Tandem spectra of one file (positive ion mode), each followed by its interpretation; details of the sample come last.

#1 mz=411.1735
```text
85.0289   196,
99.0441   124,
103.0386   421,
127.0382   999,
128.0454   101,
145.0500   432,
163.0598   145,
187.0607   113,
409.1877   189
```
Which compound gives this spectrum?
Small ions: 103.0386 C4H7O3+, 99.0441 C5H7O2+, 85.0289 C4H5O2+. Formula: undetermined. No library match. Elutes at 3.2 min.

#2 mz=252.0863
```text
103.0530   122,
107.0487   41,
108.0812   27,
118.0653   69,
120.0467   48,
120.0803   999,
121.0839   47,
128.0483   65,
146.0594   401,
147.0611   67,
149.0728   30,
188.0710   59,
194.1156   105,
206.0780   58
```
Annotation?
[M+H]+ of C12H13NO5; best candidate, uncertain: n-carboxyacetyl-d-phenylalanine, O=C(O)CC(=O)NC(Cc1ccccc1)C(=O)O. Elutes at 3.2 min.
Annotated peaks: 188.0710 C11H10NO2+; 146.0594 C9H8NO+; 128.0483 C9H6N+; 120.0803 C8H10N+; 118.0653 C8H8N+; 107.0487 C7H7O+
Candidates for C12H13NO5 [M+H]+, with the chance of each: 0.52 n-carboxyacetyl-d-phenylalanine, O=C(O)CC(=O)NC(Cc1ccccc1)C(=O)O; 0.48 something else

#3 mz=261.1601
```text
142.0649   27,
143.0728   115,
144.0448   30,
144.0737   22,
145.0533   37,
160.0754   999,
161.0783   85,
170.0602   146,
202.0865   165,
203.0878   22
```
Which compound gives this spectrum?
[M]+ of C15H21N2O2; best candidate, uncertain: COC(=O)C(Cc1c[nH]c2ccccc12)[N+](C)(C)C. Elutes at 3.3 min.
Annotated peaks: 202.0865 C12H12NO2+; 160.0754 C10H10NO+; 143.0728 C10H9N+•
Candidates for C15H21N2O2 [M]+, with the chance of each: 0.55 COC(=O)C(Cc1c[nH]c2ccccc12)[N+](C)(C)C; 0.45 something else

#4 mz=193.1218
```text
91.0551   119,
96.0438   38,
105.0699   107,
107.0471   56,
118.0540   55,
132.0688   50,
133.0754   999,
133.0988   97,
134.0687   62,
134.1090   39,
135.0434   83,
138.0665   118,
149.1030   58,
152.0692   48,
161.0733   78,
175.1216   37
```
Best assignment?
Ion formula probably C12H17O2+. This spectrum alone may not be enough to confirm it. Some main peaks are unassigned, so the spectrum may be mixed. Elutes at 3.4 min.

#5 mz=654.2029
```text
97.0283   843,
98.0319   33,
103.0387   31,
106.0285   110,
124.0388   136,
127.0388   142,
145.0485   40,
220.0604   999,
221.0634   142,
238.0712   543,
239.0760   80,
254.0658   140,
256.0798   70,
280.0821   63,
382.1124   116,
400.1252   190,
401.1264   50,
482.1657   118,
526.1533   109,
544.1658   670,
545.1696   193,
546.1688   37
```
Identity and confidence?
Ion formula probably C29H36NO16+. Elutes at 3.5 min.
Annotated peaks: 544.1658 C23H30NO14+; 526.1533 C23H28NO13+; 482.1657 C22H28NO11+; 382.1124 C17H20NO9+; 280.0821 C13H14NO6+; 254.0658 C11H12NO6+; 238.0712 C11H12NO5+; 220.0604 C11H10NO4+; 127.0388 C6H7O3+; 124.0388 C6H6NO2+; 106.0285 C6H4NO+; 97.0283 C5H5O2+

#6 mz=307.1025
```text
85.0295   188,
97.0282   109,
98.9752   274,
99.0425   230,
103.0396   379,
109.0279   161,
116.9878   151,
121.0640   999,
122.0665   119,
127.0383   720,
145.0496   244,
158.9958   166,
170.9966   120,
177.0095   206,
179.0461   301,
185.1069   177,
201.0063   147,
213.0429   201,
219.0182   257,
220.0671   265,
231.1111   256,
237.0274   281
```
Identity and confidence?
Losses from the precursor: C6H10O5 to 145.0496, C6H12O6 to 127.0383. Small ions: 97.0282 C5H5O2+. Formula: undetermined. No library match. Elutes at 3.5 min.

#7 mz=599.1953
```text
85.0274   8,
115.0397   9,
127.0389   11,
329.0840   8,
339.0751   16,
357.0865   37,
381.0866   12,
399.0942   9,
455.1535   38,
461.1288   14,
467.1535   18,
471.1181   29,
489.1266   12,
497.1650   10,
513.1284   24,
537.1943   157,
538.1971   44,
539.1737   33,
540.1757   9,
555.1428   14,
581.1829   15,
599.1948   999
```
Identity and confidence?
Ion C25H36NaO15+, likely [M+Na]+ of C25H36O15; structure open. Elutes at 3.5 min.
Annotated peaks: 599.1948 C25H36NaO15+ precursor; 581.1829 C25H34NaO14+; 537.1943 C24H34NaO12+; 497.1650 C23H29O12+; 461.1288 C19H25O13+; 381.0866 C10H21O15+; 339.0751 C8H19O14+; 329.0840 C12H18NaO9+; 127.0389 C6H7O3+; 115.0397 C5H7O3+; 85.0274 C4H5O2+
Candidates for C25H36O15 [M+Na]+, with the chance of each: 0.21 CC(O)(CC(=O)O)CC(=O)OCC1OC(OCCc2ccc(O)cc2)C(OC2OCC(O)(CO)C2O)C(O)C1O; 0.79 something else

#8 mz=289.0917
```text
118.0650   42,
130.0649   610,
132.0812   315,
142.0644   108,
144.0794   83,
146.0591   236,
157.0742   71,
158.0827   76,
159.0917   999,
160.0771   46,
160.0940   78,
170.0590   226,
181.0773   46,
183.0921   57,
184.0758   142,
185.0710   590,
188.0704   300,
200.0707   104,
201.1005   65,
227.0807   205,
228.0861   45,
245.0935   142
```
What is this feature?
Probably not a sample metabolite as such: calcium adduct ion, CaC7H20N3O5Na+. Elutes at 3.5 min.

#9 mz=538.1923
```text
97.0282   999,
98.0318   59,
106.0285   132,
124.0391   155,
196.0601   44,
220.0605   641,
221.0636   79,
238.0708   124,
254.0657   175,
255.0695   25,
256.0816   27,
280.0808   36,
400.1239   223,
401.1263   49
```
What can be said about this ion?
Tentatively O=C(OCC1(O)COC(OC2C(Oc3ccc(CCO)cc3)OC(CO)C(O)C2O)C1O)c1cccnc1 or a related isomer (C25H31NO12, [M+H]+). Likely class: Organooxygen compounds. Elutes at 3.6 min.
Annotated peaks: 400.1239 C17H22NO10+; 254.0657 C11H12NO6+; 238.0708 C11H12NO5+; 220.0605 C11H10NO4+; 196.0601 C9H10NO4+; 124.0391 C6H6NO2+; 106.0285 C6H4NO+; 97.0282 C5H5O2+
Candidates for C25H31NO12 [M+H]+, with the chance of each: 0.56 O=C(OCC1(O)COC(OC2C(Oc3ccc(CCO)cc3)OC(CO)C(O)C2O)C1O)c1cccnc1; 0.08 O=C(OCC1(O)COC(OC2C(Oc3ccc(CCO)cc3)OC(CO)C(O)C2O)C1O)c1ccccn1; 0.36 something else

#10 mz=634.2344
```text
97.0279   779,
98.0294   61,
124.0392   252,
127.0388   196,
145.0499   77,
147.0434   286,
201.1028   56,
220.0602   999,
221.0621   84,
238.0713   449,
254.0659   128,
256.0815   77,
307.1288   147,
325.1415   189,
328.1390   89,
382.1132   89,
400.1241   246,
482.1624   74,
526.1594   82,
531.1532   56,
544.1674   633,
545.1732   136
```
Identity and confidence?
Small ions: 127.0388 C6H7O3+, 124.0392 C6H6NO2+. Formula: undetermined. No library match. Elutes at 3.7 min.

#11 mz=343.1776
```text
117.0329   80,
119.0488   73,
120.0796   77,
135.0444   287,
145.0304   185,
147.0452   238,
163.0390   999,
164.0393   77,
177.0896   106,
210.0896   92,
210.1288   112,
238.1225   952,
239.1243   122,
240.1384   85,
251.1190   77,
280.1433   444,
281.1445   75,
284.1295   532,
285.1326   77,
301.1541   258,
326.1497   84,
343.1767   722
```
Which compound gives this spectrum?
Ion formula probably C18H23N4O3+. Elutes at 3.7 min.
Annotated peaks: 343.1767 C18H23N4O3+ precursor; 326.1497 C18H20N3O3+; 301.1541 C17H21N2O3+; 280.1433 C17H18N3O+; 240.1384 C16H18NO+; 238.1225 C16H16NO+; 177.0896 C9H11N3O+•; 163.0390 C9H7O3+; 135.0444 C8H7O2+; 120.0796 C8H10N+; 119.0488 C8H7O+; 117.0329 C8H5O+

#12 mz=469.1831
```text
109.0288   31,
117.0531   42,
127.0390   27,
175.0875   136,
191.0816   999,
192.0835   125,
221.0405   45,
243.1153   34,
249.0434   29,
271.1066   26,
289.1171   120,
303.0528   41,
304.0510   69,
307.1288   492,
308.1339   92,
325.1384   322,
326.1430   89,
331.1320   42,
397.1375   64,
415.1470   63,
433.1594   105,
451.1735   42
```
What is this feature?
Ion formula probably C21H29N2O10+. Elutes at 3.8 min.
Annotated peaks: 433.1594 C21H25N2O8+; 397.1375 C21H21N2O6+; 325.1384 C15H21N2O6+; 307.1288 C15H19N2O5+; 289.1171 C15H17N2O4+; 221.0405 C6H9N2O7+; 191.0816 C10H11N2O2+

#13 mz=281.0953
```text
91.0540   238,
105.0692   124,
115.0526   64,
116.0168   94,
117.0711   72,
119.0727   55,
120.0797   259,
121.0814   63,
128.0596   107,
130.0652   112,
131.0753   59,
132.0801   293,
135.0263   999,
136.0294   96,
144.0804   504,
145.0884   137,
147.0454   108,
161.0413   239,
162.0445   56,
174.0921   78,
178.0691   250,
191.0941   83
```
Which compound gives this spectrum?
Ion C13H17N2O3S+, likely [M+H]+ of C13H16N2O3S; structure open. Likely class: Carboxylic acids and derivatives. Elutes at 3.8 min.
Annotated peaks: 178.0691 C10H12NS+; 161.0413 C10H9S+; 145.0884 C10H11N+•; 144.0804 C10H10N+; 135.0263 C8H7S+; 132.0801 C9H10N+; 130.0652 C9H8N+; 120.0797 C8H10N+; 116.0168 C4H6NOS+; 105.0692 C8H9+; 91.0540 C7H7+
Candidates for C13H16N2O3S [M+H]+, with the chance of each: 0.20 O=C(O)CNC(=O)C1CSC(Cc2ccccc2)N1 (in silico); 0.80 something else

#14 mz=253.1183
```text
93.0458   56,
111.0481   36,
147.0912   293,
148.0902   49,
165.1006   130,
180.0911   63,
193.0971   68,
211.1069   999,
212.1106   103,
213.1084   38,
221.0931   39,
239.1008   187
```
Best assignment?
Ion formula probably C12H17N2O4+. This spectrum alone may not be enough to confirm it. Elutes at 3.9 min.
Annotated peaks: 211.1069 C10H15N2O3+; 193.0971 C10H13N2O2+; 147.0912 C9H11N2+

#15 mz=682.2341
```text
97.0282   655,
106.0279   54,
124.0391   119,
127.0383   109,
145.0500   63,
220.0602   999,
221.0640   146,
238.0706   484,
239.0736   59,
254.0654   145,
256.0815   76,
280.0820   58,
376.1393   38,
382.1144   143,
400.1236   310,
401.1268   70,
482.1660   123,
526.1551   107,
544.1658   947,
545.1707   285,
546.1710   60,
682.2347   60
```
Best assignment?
Ion C31H40NO16+, likely [M+H]+ of C31H39NO16; structure open. Elutes at 4.0 min.
Annotated peaks: 682.2347 C31H40NO16+ precursor; 544.1658 C23H30NO14+; 526.1551 C23H28NO13+; 482.1660 C22H28NO11+; 400.1236 C17H22NO10+; 280.0820 C13H14NO6+; 256.0815 C11H14NO6+; 254.0654 C11H12NO6+; 238.0706 C11H12NO5+; 220.0602 C11H10NO4+; 145.0500 C6H9O4+; 127.0383 C6H7O3+; 124.0391 C6H6NO2+; 106.0279 C6H4NO+; 97.0282 C5H5O2+

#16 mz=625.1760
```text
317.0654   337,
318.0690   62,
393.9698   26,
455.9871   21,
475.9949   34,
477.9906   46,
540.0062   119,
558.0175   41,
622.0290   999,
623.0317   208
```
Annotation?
The ion is C28H33O16+. Some main peaks are unassigned, so the spectrum may be mixed. Elutes at 4.0 min.

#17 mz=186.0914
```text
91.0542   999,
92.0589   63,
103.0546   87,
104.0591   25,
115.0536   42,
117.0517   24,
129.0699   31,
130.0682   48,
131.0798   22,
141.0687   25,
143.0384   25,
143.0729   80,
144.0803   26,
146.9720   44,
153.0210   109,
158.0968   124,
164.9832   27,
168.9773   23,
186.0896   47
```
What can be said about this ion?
Ion C12H12NO+, likely [M+H]+ of C12H11NO; structure open. Elutes at 4.0 min.
Annotated peaks: 186.0896 C12H12NO+ precursor; 158.0968 C11H12N+; 115.0536 C9H7+; 103.0546 C8H7+; 91.0542 C7H7+

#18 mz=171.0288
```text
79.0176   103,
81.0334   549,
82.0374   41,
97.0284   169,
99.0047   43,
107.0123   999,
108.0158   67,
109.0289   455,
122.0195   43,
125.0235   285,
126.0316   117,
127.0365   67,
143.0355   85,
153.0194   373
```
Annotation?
[M+H]+ of C7H6O5; best candidate, uncertain: Gallic acid, O=C(O)c1cc(O)c(O)c(O)c1. Likely class: Benzene and substituted derivatives. Elutes at 4.0 min.
Annotated peaks: 126.0316 C6H6O3+•; 125.0235 C6H5O3+; 109.0289 C6H5O2+; 97.0284 C5H5O2+; 81.0334 C5H5O+; 79.0176 C5H3O+
Candidates for C7H6O5 [M+H]+, with the chance of each: 0.63 Gallic acid, O=C(O)c1cc(O)c(O)c(O)c1; 0.06 7-oxabicyclo[4.2.0]octa-1(6),2,4-triene-4,5,8,8-tetrol, Oc1ccc2c(c1O)OC2(O)O; 0.31 something else

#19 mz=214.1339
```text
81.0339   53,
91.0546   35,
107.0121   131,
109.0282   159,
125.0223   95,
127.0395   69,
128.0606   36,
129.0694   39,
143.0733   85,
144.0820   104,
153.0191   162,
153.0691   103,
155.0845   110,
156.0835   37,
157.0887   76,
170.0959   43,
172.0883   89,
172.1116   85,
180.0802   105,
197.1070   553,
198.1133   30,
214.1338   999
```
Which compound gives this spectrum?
Ion C13H16N3+, likely [M+H]+ of C13H15N3; structure open. Elutes at 4.0 min.
Annotated peaks: 214.1338 C13H16N3+ precursor; 197.1070 C13H13N2+; 172.1116 C12H14N+; 170.0959 C12H12N+; 157.0887 C11H11N+•; 155.0845 C12H11+; 153.0691 C12H9+; 143.0733 C10H9N+•; 129.0694 C10H9+; 91.0546 C7H7+

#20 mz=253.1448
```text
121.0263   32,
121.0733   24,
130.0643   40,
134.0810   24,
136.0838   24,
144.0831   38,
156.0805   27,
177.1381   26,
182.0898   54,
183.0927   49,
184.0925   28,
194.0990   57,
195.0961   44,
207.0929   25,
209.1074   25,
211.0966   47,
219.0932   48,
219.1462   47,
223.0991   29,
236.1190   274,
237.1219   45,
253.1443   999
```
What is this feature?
Ion formula probably C15H17N4+. Elutes at 4.1 min.

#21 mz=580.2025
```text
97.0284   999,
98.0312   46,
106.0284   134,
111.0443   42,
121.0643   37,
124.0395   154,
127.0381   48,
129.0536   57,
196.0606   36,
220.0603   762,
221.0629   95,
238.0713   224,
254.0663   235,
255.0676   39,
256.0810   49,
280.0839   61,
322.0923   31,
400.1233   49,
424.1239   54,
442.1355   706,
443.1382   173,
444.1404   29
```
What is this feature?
Ion C27H34NO13+, likely [M+H]+ of C27H33NO13; structure open. Elutes at 4.1 min.
Annotated peaks: 442.1355 C19H24NO11+; 424.1239 C19H22NO10+; 400.1233 C17H22NO10+; 256.0810 C11H14NO6+; 254.0663 C11H12NO6+; 238.0713 C11H12NO5+; 220.0603 C11H10NO4+; 129.0536 C6H9O3+; 127.0381 C6H7O3+; 124.0395 C6H6NO2+; 111.0443 C6H7O2+; 106.0284 C6H4NO+; 97.0284 C5H5O2+

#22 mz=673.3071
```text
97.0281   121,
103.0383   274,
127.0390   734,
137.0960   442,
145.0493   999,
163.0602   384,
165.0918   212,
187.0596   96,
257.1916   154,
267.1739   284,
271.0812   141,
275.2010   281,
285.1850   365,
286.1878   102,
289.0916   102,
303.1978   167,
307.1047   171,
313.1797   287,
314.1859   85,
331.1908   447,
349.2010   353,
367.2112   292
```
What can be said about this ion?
Ion C32H49O15+, likely [M+H]+ of C32H48O15; structure open. Elutes at 4.1 min.
Annotated peaks: 367.2112 C20H31O6+; 349.2010 C20H29O5+; 331.1908 C20H27O4+; 313.1797 C20H25O3+; 289.0916 C12H17O8+; 285.1850 C19H25O2+; 275.2010 C18H27O2+; 271.0812 C12H15O7+; 267.1739 C19H23O+; 187.0596 C8H11O5+; 163.0602 C6H11O5+; 145.0493 C6H9O4+; 137.0960 C9H13O+; 127.0390 C6H7O3+; 103.0383 C4H7O3+; 97.0281 C5H5O2+

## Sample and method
Source given for the study: food metagenome
MS platform: maXis
Preparation in this study: Ethanol extraction of food; C18 reversed-phase UHPLC, Bruker maXis Impact QTOF, positive polarity LC-MS/MS.
Sample: extract: ethanol; method: C18 RP-UHPLC, positive mode, maXis Impact; material: MMs_Peanut_Chocolate_Candies
Data set: GFOP - Food - Plate23 candy complex
